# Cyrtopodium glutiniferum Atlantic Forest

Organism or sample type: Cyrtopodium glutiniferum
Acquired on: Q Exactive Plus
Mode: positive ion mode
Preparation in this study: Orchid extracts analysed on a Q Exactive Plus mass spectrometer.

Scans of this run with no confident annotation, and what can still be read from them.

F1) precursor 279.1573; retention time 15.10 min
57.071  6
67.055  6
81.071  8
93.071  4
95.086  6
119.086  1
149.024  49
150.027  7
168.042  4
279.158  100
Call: Likely formula C14H24O4 ([M+Na]+, ion C14H24NaO4+).

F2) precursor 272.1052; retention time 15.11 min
197.060  8 [C13H9O2+ loss of CH5N3O]
211.076  10
213.091  6 [C12H11N3O+•]
225.055  33
226.059  7
229.086  8 [C12H11N3O2+•]
239.071  10 [C13H9N3O2+•]
241.087  11 [C13H11N3O2+•]
257.081  28 [C13H11N3O3+•]
272.105  100 [C14H14N3O3+ (precursor)]
Call: Best ion formula, uncertain: C14H14N3O3+.

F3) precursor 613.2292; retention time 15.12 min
137.060  20 [C8H9O2+]
145.065  7 [C10H9O+]
167.071  100 [C9H11O3+]
168.074  10
173.060  22 [C11H9O2+]
181.050  28 [C9H9O4+]
205.086  8 [C12H13O3+]
387.144  15
417.156  55 [C22H25O8+]
418.157  10
Call: Best ion formula, uncertain: C32H37O12+. Likely class: Furanoid lignans.

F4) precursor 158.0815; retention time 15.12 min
70.066  27 [C4H8N+ loss of C3H4O3]
72.045  54 [C3H6NO+ loss of C4H6O2]
84.082  36 [C5H10N+ loss of C2H2O3]
95.050  26 [C6H7O+ loss of CH5NO2]
98.061  41 [C5H8NO+ loss of C2H4O2]
112.076  65 [C6H10NO+ loss of CH2O2]
117.070  33
131.086  63
140.071  33 [C7H10NO2+ loss of H2O]
158.082  100 [C7H12NO3+ (precursor)]
Call: Likely formula C7H11NO3 ([M+H]+, ion C7H12NO3+).

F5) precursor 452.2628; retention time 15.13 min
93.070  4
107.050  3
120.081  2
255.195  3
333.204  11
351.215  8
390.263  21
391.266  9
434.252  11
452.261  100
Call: By mass alone: 107.050 C7H7O+, 93.070 C7H9+.

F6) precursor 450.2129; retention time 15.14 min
138.055  32
151.039  90 [C8H7O3+]
153.091  14 [C9H13O2+]
178.063  31 [C10H10O3+•]
181.086  43 [C10H13O3+]
195.065  15 [C10H11O4+]
196.074  17 [C10H12O4+•]
209.081  53 [C11H13O4+]
405.156  100 [C21H25O8+ loss of C2H7N]
406.160  35
Call: Best ion formula, uncertain: C23H32NO8+.

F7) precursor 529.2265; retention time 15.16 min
107.049  2 [C7H7O+]
199.878  2
281.173  6 [C14H26NaO4+]
282.177  2
326.139  2
443.227  2 [C20H36NaO9+ loss of C3H2O3]
485.237  17 [C22H38NaO10+ loss of CO2]
486.237  2
500.653  2
529.228  100 [C23H38NaO12+ (precursor)]
Call: Best ion formula, uncertain: C23H38NaO12+.

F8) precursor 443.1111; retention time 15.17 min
59.050  38 [C3H7O+]
73.029  22 [C3H5O2+]
81.070  7 [C6H9+]
89.060  8 [C4H9O2+]
105.070  8 [C8H9+]
116.071  7
127.039  7 [C6H7O3+]
136.062  7
425.244  7
443.112  100 [C21H24KO8+ (precursor)]
Call: Best ion formula, uncertain: C21H24KO8+. Another ion of the same compound would help confirm this.

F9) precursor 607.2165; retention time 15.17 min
157.065  1
395.110  4
396.117  1
410.135  20 [C21H23NaO7+•]
411.138  5
607.216  100 [C31H36NaO11+ (precursor)]
Call: Likely formula C31H36O11 ([M+Na]+, ion C31H36NaO11+). Likely class: Furanoid lignans.
Ranked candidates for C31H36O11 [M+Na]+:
25% buddlenol B, COc1cc(C(O)C(CO)Oc2c(OC)cc(C3Oc4c(OC)cc(C=CCO)cc4C3CO)cc2OC)ccc1O
23% Hedyotol C, COc1cc(C(O)C(CO)Oc2c(OC)cc(C3OCC4C(c5ccc(O)c(OC)c5)OCC34)cc2OC)ccc1O
52% not listed

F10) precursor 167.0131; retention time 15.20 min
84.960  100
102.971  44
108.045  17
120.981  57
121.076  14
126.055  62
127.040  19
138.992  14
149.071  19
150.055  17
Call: Probably not a sample metabolite as such: calcium adduct ion, CaC5H7N2O2+.

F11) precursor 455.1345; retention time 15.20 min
249.092  10 [C17H13O2+]
263.107  11
279.102  20 [C18H15O3+]
281.118  22
305.118  16
309.113  22
333.113  24
351.124  100 [C21H19O5+]
352.127  22
455.131  9 [C24H23O9+ (precursor)]
Call: Best ion formula, uncertain: C24H23O9+.

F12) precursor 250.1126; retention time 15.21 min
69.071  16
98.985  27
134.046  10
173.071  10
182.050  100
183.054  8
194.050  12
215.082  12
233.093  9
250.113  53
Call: Tentative formulas, best first: C11H16N5S+, score 0.65. The first would be C11H15N5S as [M+H]+. Under C11H16N5S+: fragment formulas: 194.050 C7H8N5S+, 182.050 C6H8N5S+, 134.046 C5H4N5+, 69.071 C5H9+. Precursor loses C4H8 to 194.050, C5H8 to 182.050.

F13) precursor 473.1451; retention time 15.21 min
239.107  14 [C16H15O2+]
255.102  12 [C16H15O3+]
263.107  14 [C18H15O2+]
267.102  100 [C17H15O3+]
268.105  19
281.117  13
309.113  44 [C19H17O4+]
310.116  13
333.113  18
351.124  31 [C21H19O5+]
Call: Likely formula C24H24O10 ([M+H]+, ion C24H25O10+).

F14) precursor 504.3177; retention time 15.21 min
85.029  39 [C4H5O2+]
93.071  55 [C7H9+]
95.086  43 [C7H11+]
105.071  34 [C8H9+]
107.086  45 [C8H11+]
109.102  79 [C8H13+]
119.086  32 [C9H11+]
135.117  41 [C10H15+]
203.180  100 [C15H23+]
207.066  35 [C11H11O4+]
Call: Likely formula C25H42O9 ([M+NH4]+, ion C25H46NO9+). A better scan would help confirm this.

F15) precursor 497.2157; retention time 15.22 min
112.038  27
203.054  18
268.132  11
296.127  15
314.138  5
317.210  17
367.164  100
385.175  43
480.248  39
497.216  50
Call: Best ion formula, uncertain: C26H34NaO8+. A better scan would help confirm this.

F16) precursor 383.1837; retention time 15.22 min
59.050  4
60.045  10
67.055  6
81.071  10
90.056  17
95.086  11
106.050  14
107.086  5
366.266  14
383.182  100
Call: By mass alone: 107.086 C8H11+, 106.050 C3H8NO3+, 95.086 C7H11+, 90.056 C3H8NO2+, 81.071 C6H9+, 67.055 C5H7+, 60.045 C2H6NO+.

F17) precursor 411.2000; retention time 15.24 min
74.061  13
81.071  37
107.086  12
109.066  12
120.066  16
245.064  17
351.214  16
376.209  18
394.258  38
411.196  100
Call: By mass alone: 120.066 C4H10NO3+, 109.066 C7H9O+, 107.086 C8H11+, 81.071 C6H9+, 74.061 C3H8NO+.

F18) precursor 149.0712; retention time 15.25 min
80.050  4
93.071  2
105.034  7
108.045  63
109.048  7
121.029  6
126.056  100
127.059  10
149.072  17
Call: Best ion formula, uncertain: C8H9N2O+.

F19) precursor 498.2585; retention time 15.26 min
112.038  14 [C3H7NNaO2+]
296.127  6 [C16H19NNaO3+]
314.137  5
367.164  38 [C19H24N2NaO4+]
368.167  9
385.175  22 [C19H26N2NaO5+]
386.178  4
480.249  17 [C25H35N3NaO5+ loss of H2O]
481.252  6
498.260  100 [C25H37N3NaO6+ (precursor)]
Call: Likely formula C25H37N3O6 ([M+Na]+, ion C25H37N3NaO6+).

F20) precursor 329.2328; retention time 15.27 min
67.055  34 [C5H7+]
81.071  39 [C6H9+]
93.071  47 [C7H9+]
95.086  37 [C7H11+]
98.985  64
107.086  36 [C8H11+]
109.102  32 [C8H13+]
275.202  100 [C18H27O2+ loss of 3 H2O]
293.212  93 [C18H29O3+ loss of 2 H2O]
311.223  34 [C18H31O4+ loss of H2O]
Call: Tentatively the lipid FA 18:2;O3 (C18H32O5, [M+H]+).

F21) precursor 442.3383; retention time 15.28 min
57.034  6 [C3H5O+]
59.050  100 [C3H7O+]
84.082  9
117.092  34 [C6H13O2+]
130.087  7
175.133  19 [C9H19O3+]
233.176  10 [C12H25O4+]
251.186  4
425.313  37 [C21H45O8+ loss of NH3]
426.315  8
Call: [M+NH4]+ of C21H44O8, probably PPG (7), CC(O)COC(C)COC(C)COC(C)COC(C)COC(C)COC(C)CO. Likely class: Organooxygen compounds.
Ranked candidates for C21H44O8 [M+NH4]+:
84% PPG (7), CC(O)COC(C)COC(C)COC(C)COC(C)COC(C)COC(C)CO
3% CC(O)COCC(C)OCC(C)OCC(C)OCC(C)OCC(C)OCC(C)O
13% not listed

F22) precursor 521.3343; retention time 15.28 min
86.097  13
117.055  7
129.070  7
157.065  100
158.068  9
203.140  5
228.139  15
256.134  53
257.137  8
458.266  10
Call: By mass alone: 157.065 C11H9O+, 129.070 C10H9+, 117.055 C5H9O3+, 86.097 C5H12N+.

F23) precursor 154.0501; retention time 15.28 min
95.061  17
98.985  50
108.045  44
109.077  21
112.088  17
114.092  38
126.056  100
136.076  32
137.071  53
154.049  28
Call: Likely formula C7H7NO3 ([M+H]+, ion C7H8NO3+). Some main peaks are unassigned, so the spectrum may be mixed.

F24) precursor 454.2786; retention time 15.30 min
142.048  3 [C4H9NNaO3+]
279.102  2
333.114  2
335.219  8
351.124  9
353.230  9
392.278  25 [C21H39NNaO4+ loss of CH2O3]
393.281  6
436.268  7 [C22H39NNaO6+ loss of H2O]
454.279  100 [C22H41NNaO7+ (precursor)]
Call: Likely formula C22H41NO7 ([M+Na]+, ion C22H41NNaO7+). Another ion of the same compound would help confirm this.

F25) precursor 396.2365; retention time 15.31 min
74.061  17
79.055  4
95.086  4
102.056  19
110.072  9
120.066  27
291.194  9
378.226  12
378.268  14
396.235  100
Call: Precursor loses H2O to 378.226. By mass alone: 120.066 C4H10NO3+, 110.072 C5H8N3+, 102.056 C4H8NO2+, 95.086 C7H11+, 79.055 C6H7+. Possible markers: 110.072 (histidine immonium).

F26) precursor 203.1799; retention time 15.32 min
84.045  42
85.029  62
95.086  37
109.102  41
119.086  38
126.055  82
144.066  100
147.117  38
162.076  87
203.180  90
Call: Ion formula C15H23+; adduct and structure open. Some main peaks are unassigned, so the spectrum may be mixed.

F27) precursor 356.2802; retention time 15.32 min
62.061  63 [C2H8NO+]
73.029  58 [C3H5O2+]
81.071  24 [C6H9+]
106.050  22 [C3H8NO3+]
109.102  22 [C8H13+]
137.060  20 [C8H9O2+]
293.212  33 [C18H29O3+ loss of C2H9NO]
320.259  21
338.270  100 [C20H36NO3+ loss of H2O]
356.285  27 [C20H38NO4+ (precursor)]
Call: Likely formula C20H37NO4 ([M+H]+, ion C20H38NO4+).

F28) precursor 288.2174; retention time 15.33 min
81.070  33 [C6H9+]
83.050  34 [C5H7O+]
90.977  100
95.086  17 [C7H11+]
107.050  21 [C7H7O+]
131.086  20 [C10H11+]
147.081  35 [C10H11O+]
220.935  19
243.159  78
271.169  19
Call: Best ion formula, uncertain: C15H30NO4+.

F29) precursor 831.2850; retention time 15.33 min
205.048  73 [C9H10NaO4+]
206.052  4
218.056  7
232.072  6
249.075  1
408.123  2
415.142  9 [C22H23O8+]
421.125  3 [C31H17O2+]
429.153  11
831.285  100 [C42H48NaO16+ (precursor)]
Call: Likely formula C42H48O16 ([M+Na]+, ion C42H48NaO16+).
Ranked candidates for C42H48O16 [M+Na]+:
28% COc1cc(C(O)C(CO)Oc2c(OC)cc(C(O)C(CO)Oc3c(OC)cc(C4Oc5c(OC)cc(C=CC=O)cc5C4CO)cc3OC)cc2OC)ccc1O
8% COc1cc(C(O)C(CO)Oc2c(OC)cc(C3Oc4c(OC)cc(C=CC=O)cc4C3CO)cc2OC)ccc1OC(CO)C(O)c1cc(OC)c(O)c(OC)c1 (in silico)
64% not listed

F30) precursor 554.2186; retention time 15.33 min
91.055  6 [C7H7+]
121.065  6 [C8H9O+]
151.076  14 [C9H11O2+]
237.091  13 [C16H13O2+]
250.062  6
265.087  100 [C17H13O3+]
266.090  19
389.140  9 [C24H21O5+]
417.134  6
554.219  38 [C33H32NO7+ (precursor)]
Call: Best ion formula, uncertain: C33H32NO7+.

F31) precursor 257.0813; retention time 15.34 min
95.086  17
145.102  19
169.065  29 [C12H9O+ loss of C3H4O3]
197.060  43 [C13H9O2+ loss of C2H4O2]
211.076  27 [C14H11O2+ loss of CH2O2]
214.062  20
225.055  24 [C14H9O3+ loss of CH4O]
229.087  31 [C14H13O3+ loss of CO]
239.070  23
257.081  100 [C15H13O4+ (precursor)]
Call: Likely formula C15H12O4 ([M+H]+, ion C15H13O4+).

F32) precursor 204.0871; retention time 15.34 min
69.034  24 [C4H5O+]
81.034  35 [C5H5O+]
85.029  60 [C4H5O2+]
87.045  25 [C4H7O2+]
97.029  47 [C5H5O2+]
126.056  34 [C6H8NO2+ loss of C2H6O3]
127.039  27 [C6H7O3+ loss of C2H7NO2]
144.066  30 [C6H10NO3+ loss of C2H4O2]
149.024  100
187.087  39
Call: Ion formula C8H14NO5+; adduct and structure open.

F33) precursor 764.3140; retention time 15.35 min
137.060  100 [C8H9O2+]
137.096  31 [C9H13O+]
147.081  6 [C10H11O+]
161.097  43 [C11H13O+]
165.092  38 [C10H13O2+]
207.102  27 [C12H15O3+]
225.113  22 [C12H17O4+]
343.155  31 [C20H23O5+]
361.164  8
523.214  7
Call: Likely formula C37H46O16 ([M+NH4]+, ion C37H50NO16+).

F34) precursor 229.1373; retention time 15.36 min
70.066  7 [C4H8N+]
83.086  17 [C6H11+]
86.007  4
86.061  7 [C4H8NO+]
88.076  100 [C4H10NO+]
89.080  5
98.061  10 [C5H8NO+]
105.071  4
130.033  28 [C5H8NOS+ loss of C6H13N]
229.138  21 [C11H21N2OS+ (precursor)]
Call: [M+H]+ of C11H20N2OS, probably N-cyclohexylmorpholine-4-carbothioamide, S=C(NC1CCCCC1)N1CCOCC1. Likely class: Oxazinanes.
Ranked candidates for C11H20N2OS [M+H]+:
72% N-cyclohexylmorpholine-4-carbothioamide, S=C(NC1CCCCC1)N1CCOCC1
28% not listed
